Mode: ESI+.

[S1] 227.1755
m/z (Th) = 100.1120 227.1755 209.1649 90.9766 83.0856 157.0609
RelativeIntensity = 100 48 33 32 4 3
ann = [C6H14N+] [C12H23N2O2+ (precursor)] [C12H21N2O+] - - -
Annotation: Ion C12H23N2O2+, likely [M+H]+ of C12H22N2O2; structure open. It comes off at 3.4 min.
Ranked candidates for C12H22N2O2 [M+H]+: 1,8-diazacyclotetradecane-2,7-dione, O=C1CCCCC(=O)NCCCCCCN1 (52%) | not listed (48%)

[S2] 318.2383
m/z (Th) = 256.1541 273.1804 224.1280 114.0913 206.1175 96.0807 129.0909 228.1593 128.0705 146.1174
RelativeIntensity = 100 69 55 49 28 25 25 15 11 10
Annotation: Neutral losses: C2H7N to 273.1804. Small ions: 146.1174 C7H16NO2+, 129.0909 C7H13O2+, 128.0705 C6H10NO2+, 114.0913 C6H12NO+, 96.0807 C6H10N+. Tentative formulas, best first: C15H32N3O4+ 0.15. It comes off at 4.2 min.

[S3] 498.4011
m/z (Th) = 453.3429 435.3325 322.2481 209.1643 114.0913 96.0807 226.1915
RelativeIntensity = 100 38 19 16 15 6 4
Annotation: Neutral losses: C2H7N to 453.3429. Small ions: 114.0913 C6H12NO+, 96.0807 C6H10N+. It comes off at 4.4 min.

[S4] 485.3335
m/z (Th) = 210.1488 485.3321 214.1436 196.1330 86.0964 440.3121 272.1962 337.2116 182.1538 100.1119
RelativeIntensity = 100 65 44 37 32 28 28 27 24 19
ann = [C12H20NO2+] [C24H45N4O6+ (precursor)] [C11H20NO3+] [C11H18NO2+] [C5H12N+] [C23H42N3O5+] [C13H26N3O3+] [C18H29N2O4+] [C11H20NO+] [C6H14N+]
Annotation: Ion C24H45N4O6+, likely [M+H]+ of C24H44N4O6; structure open. It comes off at 4.6 min.

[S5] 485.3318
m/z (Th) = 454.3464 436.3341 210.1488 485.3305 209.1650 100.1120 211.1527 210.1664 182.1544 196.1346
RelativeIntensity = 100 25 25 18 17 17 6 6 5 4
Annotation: Best ion formula, uncertain: C24H45N4O6+. This scan alone may not settle the call. Some main peaks are unassigned, so the spectrum may be mixed. It comes off at 4.7 min.

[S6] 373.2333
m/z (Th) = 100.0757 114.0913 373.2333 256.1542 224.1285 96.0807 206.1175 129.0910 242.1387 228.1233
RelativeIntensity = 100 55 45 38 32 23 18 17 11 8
ann = [C5H10NO+] [C6H12NO+] [C18H33N2O6+ (precursor)] [C13H22NO4+] [C12H18NO3+] [C6H10N+] - [C7H13O2+] [C12H20NO4+] [C11H18NO4+]
Annotation: Tentatively O=C(O)CCCCNC(=O)CCCCCCC(=O)NCCCCC(=O)O or a related isomer (C18H32N2O6, [M+H]+). It comes off at 5.0 min.

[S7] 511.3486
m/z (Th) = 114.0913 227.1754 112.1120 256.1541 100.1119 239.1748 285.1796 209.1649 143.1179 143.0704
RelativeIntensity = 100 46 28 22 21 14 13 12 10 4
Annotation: Small ions: 143.1179 C7H15N2O+, 114.0913 C6H12NO+, 112.1120 C7H14N+, 100.1119 C6H14N+. Tentative formulas, best first: C26H47N4O6+ 0.42. It comes off at 5.4 min.

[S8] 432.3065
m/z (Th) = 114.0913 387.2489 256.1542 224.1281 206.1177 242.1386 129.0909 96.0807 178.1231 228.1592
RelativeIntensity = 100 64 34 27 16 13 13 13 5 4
ann = [C6H12NO+] [C19H35N2O6+] [C13H22NO4+] [C12H18NO3+] [C12H16NO2+] [C12H20NO4+] [C7H13O2+] [C6H10N+] [C11H16NO+] -
Annotation: Ion C21H42N3O6+, likely [M+NH4]+ of C21H38N2O6; structure open. It comes off at 5.5 min.

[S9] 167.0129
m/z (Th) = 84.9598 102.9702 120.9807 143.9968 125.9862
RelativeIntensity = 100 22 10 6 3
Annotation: Reads as inorganic or metal-containing ion. It comes off at 6.0 min.

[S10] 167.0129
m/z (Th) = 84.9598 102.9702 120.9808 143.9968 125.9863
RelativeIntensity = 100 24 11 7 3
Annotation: Reads as inorganic or metal-containing ion. It comes off at 6.4 min.

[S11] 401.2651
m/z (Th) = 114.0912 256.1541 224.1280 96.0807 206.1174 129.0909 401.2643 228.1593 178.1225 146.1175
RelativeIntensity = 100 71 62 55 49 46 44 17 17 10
ann = [C6H12NO+] [C13H22NO4+] [C12H18NO3+] [C6H10N+] [C12H16NO2+] [C7H13O2+] [C20H37N2O6+ (precursor)] [C12H22NO3+] [C11H16NO+] [C7H16NO2+]
Annotation: [M+H]+ of C20H36N2O6; best candidate, uncertain: COC(=O)CCCCCNC(=O)CCCCC(=O)NCCCCCC(=O)OC. Likely class: Fatty Acyls. It comes off at 6.5 min.
Ranked candidates for C20H36N2O6 [M+H]+: COC(=O)CCCCCNC(=O)CCCCC(=O)NCCCCCC(=O)OC (63%) | not listed (37%)

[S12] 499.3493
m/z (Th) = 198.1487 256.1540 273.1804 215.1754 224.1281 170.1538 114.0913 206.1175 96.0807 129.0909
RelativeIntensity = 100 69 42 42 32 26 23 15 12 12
ann = [C11H20NO2+] [C13H22NO4+] [C13H25N2O4+] [C11H23N2O2+] [C12H18NO3+] [C10H20NO+] [C6H12NO+] [C12H16NO2+] [C6H10N+] [C7H13O2+]
Annotation: Best ion formula, uncertain: C25H47N4O6+. It comes off at 6.7 min.

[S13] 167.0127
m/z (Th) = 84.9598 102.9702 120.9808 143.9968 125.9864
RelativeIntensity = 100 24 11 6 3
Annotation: Reads as inorganic or metal-containing ion. It comes off at 7.2 min.

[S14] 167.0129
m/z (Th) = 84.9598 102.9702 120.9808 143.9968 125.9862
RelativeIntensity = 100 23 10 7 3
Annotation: Reads as inorganic or metal-containing ion. It comes off at 7.8 min.

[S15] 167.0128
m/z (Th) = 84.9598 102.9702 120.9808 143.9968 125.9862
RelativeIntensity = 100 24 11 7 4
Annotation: Reads as inorganic or metal-containing ion. It comes off at 8.1 min.

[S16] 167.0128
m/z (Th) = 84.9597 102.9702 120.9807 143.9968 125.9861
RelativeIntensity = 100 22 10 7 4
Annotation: Reads as inorganic or metal-containing ion. It comes off at 8.3 min.

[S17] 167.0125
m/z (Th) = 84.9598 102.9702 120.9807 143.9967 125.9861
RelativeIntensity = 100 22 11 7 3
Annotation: Reads as inorganic or metal-containing ion. It comes off at 8.7 min.

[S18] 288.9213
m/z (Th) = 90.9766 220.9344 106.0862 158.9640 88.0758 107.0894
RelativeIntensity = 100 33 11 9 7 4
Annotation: Reads as inorganic or metal-containing ion. It comes off at 8.7 min.

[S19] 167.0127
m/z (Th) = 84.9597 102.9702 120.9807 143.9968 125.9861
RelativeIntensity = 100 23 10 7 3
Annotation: Reads as inorganic or metal-containing ion. It comes off at 8.7 min.

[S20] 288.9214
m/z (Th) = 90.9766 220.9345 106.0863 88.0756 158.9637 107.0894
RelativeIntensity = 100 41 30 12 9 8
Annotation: Reads as inorganic or metal-containing ion. It comes off at 8.8 min.

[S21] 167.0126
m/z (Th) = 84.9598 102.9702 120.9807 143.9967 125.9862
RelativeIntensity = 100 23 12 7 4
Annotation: Reads as inorganic or metal-containing ion. It comes off at 8.8 min.

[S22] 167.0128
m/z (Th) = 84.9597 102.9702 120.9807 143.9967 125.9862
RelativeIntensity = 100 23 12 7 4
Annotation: Reads as inorganic or metal-containing ion. It comes off at 8.9 min.

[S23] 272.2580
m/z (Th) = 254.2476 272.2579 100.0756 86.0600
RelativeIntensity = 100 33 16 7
ann = [C16H32NO+] [C16H34NO2+ (precursor)] [C5H10NO+] [C4H8NO+]
Annotation: Ion C16H34NO2+, likely [M+H]+ of C16H33NO2; structure open. It comes off at 9.0 min.
Ranked candidates for C16H33NO2 [M+H]+: CCCCCCCCCCCCN1CCOC(O)C1 (in silico) (11%) | not listed (89%)

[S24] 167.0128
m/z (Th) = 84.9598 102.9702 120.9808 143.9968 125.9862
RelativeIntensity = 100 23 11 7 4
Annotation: Reads as inorganic or metal-containing ion. It comes off at 9.0 min.

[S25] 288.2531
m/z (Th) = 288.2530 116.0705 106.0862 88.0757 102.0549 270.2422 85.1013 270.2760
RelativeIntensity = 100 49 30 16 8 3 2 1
ann = [C16H34NO3+ (precursor)] [C5H10NO2+] [C4H12NO2+] [C4H10NO+] [C4H8NO2+] [C16H32NO2+] - -
Annotation: Tentatively 2-(dodecylamino)-3-hydroxybutanoic acid, CCCCCCCCCCCCNC(C(=O)O)C(C)O or a related isomer (C16H33NO3, [M+H]+). It comes off at 9.1 min.
Ranked candidates for C16H33NO3 [M+H]+: 2-(dodecylamino)-3-hydroxybutanoic acid, CCCCCCCCCCCCNC(C(=O)O)C(C)O (56%) | not listed (44%)

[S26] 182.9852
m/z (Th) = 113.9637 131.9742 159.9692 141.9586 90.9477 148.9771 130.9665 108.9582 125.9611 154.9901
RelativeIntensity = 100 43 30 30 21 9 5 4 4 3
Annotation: Reads as inorganic or metal-containing ion. It comes off at 9.4 min.

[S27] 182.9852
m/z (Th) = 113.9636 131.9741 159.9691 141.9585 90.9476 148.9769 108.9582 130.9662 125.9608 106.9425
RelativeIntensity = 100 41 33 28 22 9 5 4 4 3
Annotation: Likely iron adduct ion: FeC5H7N2O2+. It comes off at 9.5 min.

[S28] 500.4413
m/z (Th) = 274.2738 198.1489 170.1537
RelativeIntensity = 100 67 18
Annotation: Small ions: 170.1537 C10H20NO+. Tentative formulas, best first: C28H58N3O4+ 0.22. It comes off at 9.7 min.

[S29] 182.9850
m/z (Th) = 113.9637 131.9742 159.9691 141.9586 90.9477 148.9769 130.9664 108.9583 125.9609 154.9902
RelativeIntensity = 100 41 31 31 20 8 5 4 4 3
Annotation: Reads as inorganic or metal-containing ion. It comes off at 9.7 min.

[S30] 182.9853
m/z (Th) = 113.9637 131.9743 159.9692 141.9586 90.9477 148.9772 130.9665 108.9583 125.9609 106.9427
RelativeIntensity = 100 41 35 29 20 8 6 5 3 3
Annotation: Reads as inorganic or metal-containing ion. It comes off at 9.8 min.

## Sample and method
MS platform: Q Exactive
Run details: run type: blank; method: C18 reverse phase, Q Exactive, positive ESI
Data set: Lab ETNP 2017 and 2018
Keywords: DOM, marine metabolomes
